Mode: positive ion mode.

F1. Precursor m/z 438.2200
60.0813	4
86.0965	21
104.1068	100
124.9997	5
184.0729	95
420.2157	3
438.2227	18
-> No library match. No confident formula. Fragments with one fitting formula: 104.1068 C5H14NO+, 86.0965 C5H12N+. Often a marker: 104.1068 (choline); isomers are possible. Observed at 200 s.

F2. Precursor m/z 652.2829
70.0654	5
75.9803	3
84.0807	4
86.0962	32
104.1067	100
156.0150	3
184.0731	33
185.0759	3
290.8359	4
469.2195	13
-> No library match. No confident formula. Fragments with one fitting formula: 104.1067 C5H14NO+, 86.0962 C5H12N+, 70.0654 C4H8N+. Often a marker: 104.1067 (choline); isomers are possible. Observed at 201 s.

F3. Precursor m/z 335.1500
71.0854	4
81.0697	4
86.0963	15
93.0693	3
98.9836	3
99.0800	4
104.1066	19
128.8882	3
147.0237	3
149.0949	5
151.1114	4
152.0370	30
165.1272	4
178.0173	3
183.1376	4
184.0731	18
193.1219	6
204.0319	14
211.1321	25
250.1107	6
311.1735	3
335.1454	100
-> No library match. No confident formula. Fragments with one fitting formula: 165.1272 C11H17O+, 151.1114 C10H15O+, 104.1066 C5H14NO+, 93.0693 C7H9+, 86.0963 C5H12N+, 81.0697 C6H9+, 71.0854 C5H11+. Often a marker: 104.1066 (choline); isomers are possible. Observed at 201 s.

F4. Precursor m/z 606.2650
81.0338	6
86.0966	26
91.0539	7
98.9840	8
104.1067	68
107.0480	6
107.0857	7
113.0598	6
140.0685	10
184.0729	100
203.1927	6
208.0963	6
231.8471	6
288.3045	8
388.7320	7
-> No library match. No confident formula. Fragments with one fitting formula: 113.0598 C6H9O2+, 107.0857 C8H11+, 104.1067 C5H14NO+, 91.0539 C7H7+, 86.0966 C5H12N+, 81.0338 C5H5O+. Often a marker: 104.1067 (choline); isomers are possible. Observed at 201 s.

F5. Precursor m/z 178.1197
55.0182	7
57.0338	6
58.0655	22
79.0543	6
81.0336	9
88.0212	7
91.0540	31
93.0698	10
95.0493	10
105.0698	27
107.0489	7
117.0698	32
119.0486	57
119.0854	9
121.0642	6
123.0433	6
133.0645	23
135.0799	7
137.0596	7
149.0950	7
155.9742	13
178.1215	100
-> Likely formula C11H15NO ([M+H]+, ion C11H16NO+). Observed at 202 s.
Peaks: 55.0182 C3H3O+; 57.0338 C3H5O+; 58.0655 C3H8N+; 79.0543 C6H7+; 81.0336 C5H5O+; 91.0540 C7H7+; 93.0698 C7H9+; 95.0493 C6H7O+; 105.0698 C8H9+; 107.0489 C7H7O+; 117.0698 C9H9+; 119.0486 C8H7O+; 119.0854 C9H11+; 121.0642 C8H9O+; 133.0645 C9H9O+; 135.0799 C9H11O+; 149.0950 C10H13O+; 178.1215 C11H16NO+ precursor

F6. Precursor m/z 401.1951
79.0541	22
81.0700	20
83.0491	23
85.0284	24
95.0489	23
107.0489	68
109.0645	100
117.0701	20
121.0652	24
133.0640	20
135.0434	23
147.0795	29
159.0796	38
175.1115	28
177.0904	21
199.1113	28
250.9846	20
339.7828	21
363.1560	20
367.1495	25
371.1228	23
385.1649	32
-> Tentatively Enprostil, COC(=O)CCC=C=CCC1C(=O)CC(O)C1C=CC(O)COc1ccccc1 (C23H28O6, [M+H]+). Observed at 205 s.
Candidates for C23H28O6 [M+H]+, with the chance of each: Enprostil, COC(=O)CCC=C=CCC1C(=O)CC(O)C1C=CC(O)COc1ccccc1 61%; COC(=O)CCC=C=CCC1C(=O)CC(O)(O)C1C=CCCOc1ccccc1 3%; C=C1CC2C=C(C)CC(C(=O)O)OC(=O)C=CC=C(C)CC(=O)C=CCC(C1)O2 (in silico) 3%; something else 33%
Peaks: 79.0541 C6H7+; 81.0700 C6H9+; 83.0491 C5H7O+; 85.0284 C4H5O2+; 95.0489 C6H7O+; 107.0489 C7H7O+; 109.0645 C7H9O+; 117.0701 C9H9+; 121.0652 C8H9O+; 133.0640 C9H9O+; 135.0434 C8H7O2+; 147.0795 C10H11O+; 159.0796 C11H11O+; 175.1115 C12H15O+; 177.0904 C11H13O2+; 199.1113 C14H15O+; 385.1649 C22H25O6+

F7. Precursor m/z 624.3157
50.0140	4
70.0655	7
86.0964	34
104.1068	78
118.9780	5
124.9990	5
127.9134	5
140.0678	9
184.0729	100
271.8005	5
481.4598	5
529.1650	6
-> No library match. Candidate ion formulas, none certain: C30H51NNaO9S+ (score 0.27, explains 71%). Fragments with one fitting formula: 104.1068 C5H14NO+, 86.0964 C5H12N+, 70.0655 C4H8N+. Often a marker: 104.1068 (choline); isomers are possible. Observed at 205 s.

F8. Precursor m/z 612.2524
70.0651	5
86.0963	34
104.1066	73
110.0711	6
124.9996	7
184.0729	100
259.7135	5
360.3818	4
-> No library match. No confident formula. Fragments with one fitting formula: 110.0711 C5H8N3+, 104.1066 C5H14NO+, 86.0963 C5H12N+, 70.0651 C4H8N+. Often a marker: 104.1066 (choline); isomers are possible. Observed at 208 s.

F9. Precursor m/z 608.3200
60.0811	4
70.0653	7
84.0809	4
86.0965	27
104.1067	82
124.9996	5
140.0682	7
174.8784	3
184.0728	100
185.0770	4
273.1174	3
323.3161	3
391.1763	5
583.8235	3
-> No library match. No confident formula. Fragments with one fitting formula: 104.1067 C5H14NO+, 86.0965 C5H12N+, 70.0653 C4H8N+. Often a marker: 104.1067 (choline); isomers are possible. Observed at 210 s.

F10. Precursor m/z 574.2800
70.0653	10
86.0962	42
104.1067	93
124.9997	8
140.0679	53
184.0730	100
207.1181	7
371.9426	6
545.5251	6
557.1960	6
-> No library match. No confident formula. Fragments with one fitting formula: 104.1067 C5H14NO+, 86.0962 C5H12N+, 70.0653 C4H8N+. Often a marker: 104.1067 (choline); isomers are possible. Observed at 210 s.

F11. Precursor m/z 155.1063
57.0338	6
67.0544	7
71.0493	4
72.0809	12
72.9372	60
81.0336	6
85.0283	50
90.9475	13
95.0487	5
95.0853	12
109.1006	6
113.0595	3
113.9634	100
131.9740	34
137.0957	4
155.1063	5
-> Likely formula C9H14O2 ([M+H]+, ion C9H15O2+). Much of the strong signal is not assigned to this ion. Observed at 210 s.

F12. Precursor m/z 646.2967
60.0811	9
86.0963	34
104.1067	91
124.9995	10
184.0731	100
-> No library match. No confident formula. Fragments with one fitting formula: 104.1067 C5H14NO+, 86.0963 C5H12N+, 60.0811 C3H10N+. Often a marker: 104.1067 (choline); isomers are possible. Observed at 211 s.

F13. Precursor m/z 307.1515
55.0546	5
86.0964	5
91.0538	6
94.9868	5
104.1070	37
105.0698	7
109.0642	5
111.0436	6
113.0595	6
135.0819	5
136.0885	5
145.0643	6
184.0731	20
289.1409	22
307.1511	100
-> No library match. No confident formula. Neutral losses: H2O to 289.1409. Fragments with one fitting formula: 113.0595 C6H9O2+, 111.0436 C6H7O2+, 105.0698 C8H9+, 104.1070 C5H14NO+, 91.0538 C7H7+, 86.0964 C5H12N+, 55.0546 C4H7+. Often a marker: 104.1070 (choline), 91.0538 (benzyl or tropylium); isomers are possible. Observed at 213 s.

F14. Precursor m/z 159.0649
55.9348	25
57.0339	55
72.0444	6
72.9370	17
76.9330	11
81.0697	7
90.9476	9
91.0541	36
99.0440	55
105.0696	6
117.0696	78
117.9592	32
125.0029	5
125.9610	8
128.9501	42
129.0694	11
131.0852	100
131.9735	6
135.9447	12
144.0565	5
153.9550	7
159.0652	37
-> Ion formula C7H11O4+; adduct and structure open. This scan alone may not settle the call. Observed at 219 s.

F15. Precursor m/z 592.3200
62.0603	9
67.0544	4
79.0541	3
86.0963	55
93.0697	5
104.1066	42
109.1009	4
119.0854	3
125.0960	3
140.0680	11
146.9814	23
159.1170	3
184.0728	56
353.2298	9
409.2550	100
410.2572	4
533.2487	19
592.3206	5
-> Tentatively the lipid LPC 18:1;O3 (C26H52NO10P, [M+Na]+). Observed at 219 s.
Peaks: 62.0603 C2H8NO+; 86.0963 C5H12N+; 93.0697 C7H9+; 104.1066 C5H14NO+; 140.0680 C5H11NNaO2+; 146.9814 C2H5NaO4P+; 353.2298 C18H34NaO5+; 409.2550 C21H38NaO6+; 533.2487 C23H43NaO10P+; 592.3206 C26H52NNaO10P+ precursor

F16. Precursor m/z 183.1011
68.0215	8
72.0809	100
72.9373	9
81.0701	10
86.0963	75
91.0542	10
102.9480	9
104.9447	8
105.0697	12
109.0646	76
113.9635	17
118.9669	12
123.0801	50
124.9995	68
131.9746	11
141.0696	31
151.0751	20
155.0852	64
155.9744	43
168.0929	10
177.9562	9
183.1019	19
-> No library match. No confident formula. Neutral losses: CH4O to 151.0751, C2H4O2 to 123.0801. Fragments with one fitting formula: 123.0801 C8H11O+, 109.0646 C7H9O+, 105.0697 C8H9+, 91.0542 C7H7+, 81.0701 C6H9+, 72.0809 C4H10N+. Observed at 220 s.

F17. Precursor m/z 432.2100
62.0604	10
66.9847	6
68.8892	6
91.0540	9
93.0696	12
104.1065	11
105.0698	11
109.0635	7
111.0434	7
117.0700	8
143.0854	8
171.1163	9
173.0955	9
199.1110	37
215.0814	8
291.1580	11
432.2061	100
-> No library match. No confident formula. Fragments with one fitting formula: 171.1163 C13H15+, 143.0854 C11H11+, 117.0700 C9H9+, 105.0698 C8H9+, 104.1065 C5H14NO+, 93.0696 C7H9+, 91.0540 C7H7+, 62.0604 C2H8NO+. Often a marker: 104.1065 (choline), 91.0540 (benzyl or tropylium); isomers are possible. Observed at 221 s.

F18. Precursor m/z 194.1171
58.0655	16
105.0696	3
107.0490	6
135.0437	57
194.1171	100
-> Tentatively (4-carboxyphenyl)methyl-trimethylazanium, C[N+](C)(C)Cc1ccc(C(=O)O)cc1 (C11H16NO2, [M]+). Observed at 221 s.
Candidates for C11H16NO2 [M]+, with the chance of each: (4-carboxyphenyl)methyl-trimethylazanium, C[N+](C)(C)Cc1ccc(C(=O)O)cc1 56%; (3-carboxyphenyl)methyl-trimethylazanium, C[N+](C)(C)Cc1cccc(C(=O)O)c1 6%; something else 38%
Peaks: 58.0655 C3H8N+; 105.0696 C8H9+; 107.0490 C7H7O+; 135.0437 C8H7O2+; 194.1171 C11H16NO2+ precursor

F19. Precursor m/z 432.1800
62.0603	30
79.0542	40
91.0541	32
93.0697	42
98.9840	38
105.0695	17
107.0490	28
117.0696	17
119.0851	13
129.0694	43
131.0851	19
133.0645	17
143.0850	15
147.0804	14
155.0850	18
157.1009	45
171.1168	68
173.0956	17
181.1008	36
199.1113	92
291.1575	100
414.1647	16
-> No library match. Candidate ion formulas, none certain: C26H26NO5+ (score 0.73, explains 91%); C23H27FNO6+ (score 0.09, explains 91%). If C26H26NO5+: fragments: 199.1113 C14H15O+, 181.1008 C14H13+, 173.0956 C12H13O+, 171.1168 C13H15+, 157.1009 C12H13+, 155.0850 C12H11+, 147.0804 C10H11O+, 143.0850 C11H11+, 133.0645 C9H9O+, 131.0851 C10H11+, 129.0694 C10H9+, 119.0851 C9H11+, 117.0696 C9H9+, 107.0490 C7H7O+, 105.0695 C8H9+, 93.0697 C7H9+, 91.0541 C7H7+, 79.0542 C6H7+, 62.0603 C2H8NO+. Observed at 222 s.

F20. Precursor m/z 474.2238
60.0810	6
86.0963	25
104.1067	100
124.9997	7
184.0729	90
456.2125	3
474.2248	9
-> Tentative composition C22H37NO8P+. Observed at 225 s.
Candidates for C22H37NO8P [M+H]+, with the chance of each: CCC=CC=CC(=O)OCC(COP(=O)(O)OCC[N+](C)(C)C)OC(=O)C=CC=CCC 36%; something else 64%
Peaks: 60.0810 C3H10N+; 86.0963 C5H12N+; 104.1067 C5H14NO+; 124.9997 C2H6O4P+; 184.0729 C5H15NO4P+; 474.2248 C22H37NO8P+ precursor

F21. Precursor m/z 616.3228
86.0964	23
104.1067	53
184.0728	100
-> Tentatively the lipid LPC 22:6;O3 (C30H50NO10P, [M+H]+). Observed at 226 s.
Peaks: 86.0964 C5H12N+; 104.1067 C5H14NO+; 184.0728 C5H15NO4P+

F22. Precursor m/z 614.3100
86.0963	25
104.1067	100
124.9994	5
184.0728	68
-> Tentative composition C30H49NO10P+. Class: Glycerophospholipids. Observed at 227 s.
Peaks: 86.0963 C5H12N+; 104.1067 C5H14NO+; 124.9994 C2H6O4P+; 184.0728 C5H15NO4P+

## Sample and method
Organism or sample type: Mus musculus
Mass spectrometer: Q Exactive
Preparation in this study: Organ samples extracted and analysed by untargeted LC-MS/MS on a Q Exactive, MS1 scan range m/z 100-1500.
Sex: female
Project: ABX 3D Mouse Plates 22-28
